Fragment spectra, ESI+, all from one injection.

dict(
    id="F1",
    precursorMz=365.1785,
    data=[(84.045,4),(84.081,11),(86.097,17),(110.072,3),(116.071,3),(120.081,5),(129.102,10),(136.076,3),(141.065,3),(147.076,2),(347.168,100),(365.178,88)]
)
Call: Ion formula probably C15H26N4NaO5+. This spectrum alone may not be enough to confirm it. Retention 3.1 min.

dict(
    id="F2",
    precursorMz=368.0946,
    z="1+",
    data=[(84.045,27,"C4H6NO+"),(84.081,9,"C5H10N+"),(92.017,12,"C2H6NOS+"),(112.040,37,"C5H6NO2+"),(120.081,10,"C8H10N+"),(122.009,100),(129.102,11,"C6H13N2O+"),(130.050,11,"C5H8NO3+"),(144.066,94,"C6H10NO3+"),(191.048,96,"C6H11N2O3S+"),(222.025,36,"C7H12NO3S2+"),(239.052,51,"C7H15N2O3S2+"),(257.059,8,"C10H13N2O4S+"),(279.047,20,"C9H15N2O4S2+ loss of C3H7NO2")]
)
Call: Ion C12H22N3O6S2+, likely [M+H]+ of C12H21N3O6S2; structure open. Retention 2.8 min.

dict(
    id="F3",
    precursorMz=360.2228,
    data=[(84.081,6,"C5H10N+"),(86.097,22,"C5H12N+"),(87.045,100,"C4H7O2+"),(89.060,9,"C4H9O2+"),(113.060,7,"C6H9O2+"),(118.087,6,"C5H12NO2+"),(129.102,5),(131.070,25,"C6H11O3+"),(136.076,5,"C8H10NO+"),(175.097,5,"C8H15O4+"),(185.165,8),(197.129,6),(215.139,8),(219.123,11)]
)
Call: Ion formula probably C14H34NO9+. This ion alone may not settle the call. Retention 3.1 min.

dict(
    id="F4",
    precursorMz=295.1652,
    data=[(84.045,11,"C4H6NO+"),(84.081,19,"C5H10N+"),(86.097,36,"C5H12N+"),(91.055,5,"C7H7+"),(119.049,5,"C8H7O+"),(120.081,29,"C8H10N+"),(129.102,17,"C6H13N2O+"),(136.076,76,"C8H10NO+"),(150.077,27),(161.107,21,"C10H13N2+"),(166.086,10,"C9H12NO2+"),(173.128,4,"C8H17N2O2+"),(249.160,5,"C14H21N2O2+ loss of CH2O2"),(295.165,100,"precursor")]
)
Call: Ion C15H23N2O4+, likely [M+H]+ of C15H22N2O4; structure open. Likely class: Carboxylic acids and derivatives. Retention 3.0 min.
Candidates for C15H22N2O4 [M+H]+, with the chance of each: H-Leu-Tyr-OH, CC(C)CC(N)C(=O)NC(Cc1ccc(O)cc1)C(=O)O 19% | Ile-Tyr, CCC(C)C(N)C(=O)NC(Cc1ccc(O)cc1)C(=O)O 6% | something else 75%

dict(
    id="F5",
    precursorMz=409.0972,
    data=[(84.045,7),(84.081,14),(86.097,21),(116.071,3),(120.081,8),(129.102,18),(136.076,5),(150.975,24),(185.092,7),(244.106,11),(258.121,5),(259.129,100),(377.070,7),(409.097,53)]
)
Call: Fragments with one fitting formula: 129.102 C6H13N2O+, 120.081 C8H10N+, 86.097 C5H12N+, 84.081 C5H10N+, 84.045 C4H6NO+. Retention 3.1 min.

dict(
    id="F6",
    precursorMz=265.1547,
    data=[(84.045,6,"C4H6NO+"),(84.081,15,"C5H10N+"),(86.097,49,"C5H12N+"),(104.053,5),(106.049,26,"C3H8NO3+"),(116.071,4,"C5H10NO2+"),(120.081,18,"C8H10N+"),(129.102,18,"C6H13N2O+"),(130.087,4,"C6H12NO2+"),(163.074,4),(215.139,4,"C10H19N2O3+ loss of C4H2"),(219.152,12),(247.145,40,"C14H19N2O2+ loss of H2O"),(265.156,100,"precursor")]
)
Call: Ion C14H21N2O3+, likely [M+H]+ of C14H20N2O3; structure open. A better scan would help confirm this. Retention 3.1 min.

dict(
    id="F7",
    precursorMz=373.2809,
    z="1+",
    data=[(84.045,13,"C4H6NO+"),(84.081,60,"C5H10N+"),(86.097,57,"C5H12N+"),(129.102,100,"C6H13N2O+"),(144.066,29,"C6H10NO3+"),(157.134,9,"C8H17N2O+"),(161.092,36,"C6H13N2O3+"),(185.129,6,"C9H17N2O2+"),(185.165,17,"C10H21N2O+"),(189.123,7,"C8H17N2O3+"),(197.165,12,"C11H21N2O+"),(213.160,5,"C11H21N2O2+"),(242.186,9,"C12H24N3O2+"),(373.283,21,"precursor")]
)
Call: Tentatively Leu-Lys-Leu, CC(C)CC(N)C(=O)NC(CCCCN)C(=O)NC(CC(C)C)C(=O)O or a related isomer (C18H36N4O4, [M+H]+). Retention 3.0 min.

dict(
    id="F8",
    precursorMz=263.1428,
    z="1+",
    data=[(84.081,4),(86.097,100,"C5H12N+"),(87.045,5,"C4H7O2+"),(104.053,4,"C4H10NS+"),(129.102,3),(133.032,5,"C5H9O2S+"),(150.058,22,"C5H12NO2S+"),(169.133,5,"C9H17N2O+ loss of C2H6O2S"),(177.066,4),(263.140,17,"precursor")]
)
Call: [M+H]+ of C11H22N2O3S; probably Leu-met, CSCCC(NC(=O)C(N)CC(C)C)C(=O)O or a near isomer. Likely class: Carboxylic acids and derivatives. Retention 2.8 min.
Candidates for C11H22N2O3S [M+H]+, with the chance of each: Leu-met, CSCCC(NC(=O)C(N)CC(C)C)C(=O)O 25% | H-Ile-Met-OH, CCC(C)C(N)C(=O)NC(CCSC)C(=O)O 7% | something else 68%

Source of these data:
Source given for the study: environmental samples
Instrument: Q Exactive
Material: seawater dissolved organic matter
Extract: PPL solid-phase extraction
Data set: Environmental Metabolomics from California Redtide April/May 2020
